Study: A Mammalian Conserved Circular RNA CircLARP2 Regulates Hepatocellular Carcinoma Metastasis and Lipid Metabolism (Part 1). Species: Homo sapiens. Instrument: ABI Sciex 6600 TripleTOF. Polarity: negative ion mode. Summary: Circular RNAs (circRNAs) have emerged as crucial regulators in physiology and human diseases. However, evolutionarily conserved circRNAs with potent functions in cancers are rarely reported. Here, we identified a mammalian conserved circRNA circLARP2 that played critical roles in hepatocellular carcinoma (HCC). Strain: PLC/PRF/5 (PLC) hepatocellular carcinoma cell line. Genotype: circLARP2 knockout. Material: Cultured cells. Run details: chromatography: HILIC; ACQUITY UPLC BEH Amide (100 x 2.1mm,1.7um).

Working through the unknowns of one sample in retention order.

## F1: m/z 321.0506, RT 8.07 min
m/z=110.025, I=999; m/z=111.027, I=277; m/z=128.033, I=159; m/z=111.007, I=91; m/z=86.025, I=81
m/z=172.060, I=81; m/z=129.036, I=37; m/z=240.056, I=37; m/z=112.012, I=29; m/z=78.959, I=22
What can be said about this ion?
Tentative composition C8H16O11P-. The selected precursor is its M+2 isotope peak.

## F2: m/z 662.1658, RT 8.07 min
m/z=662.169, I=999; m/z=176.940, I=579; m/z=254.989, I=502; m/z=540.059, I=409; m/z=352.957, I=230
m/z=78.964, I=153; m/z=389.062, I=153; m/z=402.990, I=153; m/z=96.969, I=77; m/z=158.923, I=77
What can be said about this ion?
Unknown.

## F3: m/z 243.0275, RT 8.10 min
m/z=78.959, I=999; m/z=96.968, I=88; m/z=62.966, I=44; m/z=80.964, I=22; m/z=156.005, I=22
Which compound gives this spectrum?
Likely formula C6H13O8P ([M-H]-, ion C6H12O8P-).
Peaks:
- 78.959 O3P-
Candidates, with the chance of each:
- beta-fucose 1-phosphate, CC1OC(OP(=O)(O)O)C(O)C(O)C1O as [M-H]- (5%)
- Sorbitol-6-phosphate, O=P(O)(O)OCC(O)C(O)C(O)C(O)CO as [M-H-H2O]- (5%)
- COC1C(COP(=O)(O)O)OC(O)C1O as [M-H]- (4%)
- COC1OC(COP(=O)(O)O)C(O)C1O as [M-H]- (4%)
- something else (82%)

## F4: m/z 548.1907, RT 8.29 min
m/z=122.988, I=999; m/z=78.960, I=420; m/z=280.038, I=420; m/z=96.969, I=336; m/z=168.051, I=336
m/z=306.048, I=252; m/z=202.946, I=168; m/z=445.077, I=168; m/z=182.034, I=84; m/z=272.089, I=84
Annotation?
Candidate ion formulas, none certain: C23H35NO12P- 0.22.

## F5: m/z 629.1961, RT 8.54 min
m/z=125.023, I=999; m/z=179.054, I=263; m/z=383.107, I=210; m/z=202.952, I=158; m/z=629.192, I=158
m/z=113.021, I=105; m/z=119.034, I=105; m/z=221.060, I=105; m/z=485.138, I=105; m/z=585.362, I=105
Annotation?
Tentative composition C24H37O19-.
Peaks:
- 629.192 precursor
- 485.138 C14H29O18-
- 383.107 C10H23O15-
- 221.060 C15H9O2-
- 125.023 C6H5O3-
- 119.034 C4H7O4-
Candidates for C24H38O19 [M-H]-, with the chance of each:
- Agarose, OCC1OC(OC2C3COC2C(O)C(OC2C(O)C(CO)OC(OC4C5COC4C(O)C(O)O5)C2O)O3)C(O)C(O)C1O (38%)
- Neoagarotetraose, OCC1OC(O)C(O)C(OC2OC3COC(C2O)C3OC2OC(CO)C(O)C(OC3OC4COC(C4O)C3O)C2O)C1O (9%)
- something else (53%)

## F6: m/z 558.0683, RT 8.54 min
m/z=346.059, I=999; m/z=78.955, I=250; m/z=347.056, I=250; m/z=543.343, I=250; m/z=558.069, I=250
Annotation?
[M-H]- of C15H23N5O14P2; a weak lead is Adenosine 5'-diphosphoribose, Nc1ncnc2c1ncn2C1OC(COP(=O)(O)OP(=O)(O)OCC2OC(O)C(O)C2O)C(O)C1O or something close to it. Class: Purine nucleotides.
Candidates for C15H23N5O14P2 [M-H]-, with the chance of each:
- Adenosine 5'-diphosphoribose, Nc1ncnc2c1ncn2C1OC(COP(=O)(O)OP(=O)(O)OCC2OC(O)C(O)C2O)C(O)C1O (42%)
- something else (58%)

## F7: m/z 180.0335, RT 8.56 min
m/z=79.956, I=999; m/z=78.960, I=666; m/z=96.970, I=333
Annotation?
Tentative composition C5H10NO4S-. The spectrum may be mixed.

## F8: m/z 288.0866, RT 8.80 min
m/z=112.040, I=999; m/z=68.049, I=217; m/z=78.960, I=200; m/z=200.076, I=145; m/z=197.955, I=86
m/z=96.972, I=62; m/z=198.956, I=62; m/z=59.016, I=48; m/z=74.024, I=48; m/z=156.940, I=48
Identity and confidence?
Small ions: 112.040 C5H6NO2-. The spectrum may be mixed.
